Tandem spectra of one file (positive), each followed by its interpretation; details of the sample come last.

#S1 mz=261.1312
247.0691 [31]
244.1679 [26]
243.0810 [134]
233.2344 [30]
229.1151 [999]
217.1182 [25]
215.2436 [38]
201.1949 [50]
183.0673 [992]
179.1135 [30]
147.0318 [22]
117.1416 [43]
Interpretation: The ion is C10H22NaO6+. Another ion of the same compound would help confirm this. Much of the strong signal is not assigned to this ion. Retention time: 160 s.

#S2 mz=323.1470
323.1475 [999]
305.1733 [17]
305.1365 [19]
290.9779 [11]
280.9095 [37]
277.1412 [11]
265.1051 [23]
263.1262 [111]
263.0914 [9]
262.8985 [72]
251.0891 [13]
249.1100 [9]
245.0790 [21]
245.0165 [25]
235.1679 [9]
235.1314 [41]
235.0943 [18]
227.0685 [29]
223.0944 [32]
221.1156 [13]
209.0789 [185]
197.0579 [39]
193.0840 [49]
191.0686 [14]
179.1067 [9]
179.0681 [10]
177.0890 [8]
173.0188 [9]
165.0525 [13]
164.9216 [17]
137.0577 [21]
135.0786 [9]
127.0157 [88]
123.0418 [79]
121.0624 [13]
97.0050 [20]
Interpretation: Precursor loses H2O to 305.1365, C2H4O2 to 263.1262. Assigned ions: 263.1262 C13H20NaO4+, 209.0789 C9H14NaO4+. Best ion formula, uncertain: C15H24NaO6+. (p = 0.53). Retention time: 157 s.

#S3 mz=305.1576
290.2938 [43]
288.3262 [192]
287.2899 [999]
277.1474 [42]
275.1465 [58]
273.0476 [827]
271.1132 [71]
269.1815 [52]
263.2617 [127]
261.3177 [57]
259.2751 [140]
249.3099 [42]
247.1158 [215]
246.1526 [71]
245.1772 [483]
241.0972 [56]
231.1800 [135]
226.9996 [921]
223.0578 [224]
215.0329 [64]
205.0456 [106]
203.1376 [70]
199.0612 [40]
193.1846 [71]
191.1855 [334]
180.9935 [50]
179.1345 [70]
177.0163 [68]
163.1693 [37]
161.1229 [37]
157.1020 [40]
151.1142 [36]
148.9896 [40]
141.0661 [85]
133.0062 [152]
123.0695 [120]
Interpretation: The ion is C12H26NaO7+. Another ion of the same compound would help confirm this. Much of the strong signal is not assigned to this ion. Retention time: 155 s.

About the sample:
Species: Homo sapiens
MS platform: LTQ Velos ETD
Clinical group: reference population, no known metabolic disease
Method: LC-MS/MS lipidomics positive mode
Material: blood plasma
Study: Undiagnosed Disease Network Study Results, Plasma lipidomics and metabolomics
